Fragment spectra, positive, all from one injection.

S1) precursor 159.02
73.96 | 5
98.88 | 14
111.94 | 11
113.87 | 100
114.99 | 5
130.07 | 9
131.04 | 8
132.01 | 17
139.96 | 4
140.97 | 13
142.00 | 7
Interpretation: Reads as inorganic or metal-containing ion. Observed at 447 s.

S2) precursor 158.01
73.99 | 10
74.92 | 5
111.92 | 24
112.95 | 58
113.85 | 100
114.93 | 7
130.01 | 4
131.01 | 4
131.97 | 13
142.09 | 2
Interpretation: Reads as inorganic or metal-containing ion. Observed at 190 s.

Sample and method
Species: Bacillus subtilis
MS platform: LTQ FT
Preparation in this study: Microbial colonies sampled directly with a Prosolia flow-probe liquid microjunction surface sampling; MS1 acquisition on LTQ FT.
Method: flow-probe liquid microjunction sampling, LTQ FT, MS1
Strain: 3610
Material: microbial culture
Data set: 40 Microbial Strains Worldwide Real-Time Metabolomics Using Flow-Probe Raw Thermo Files
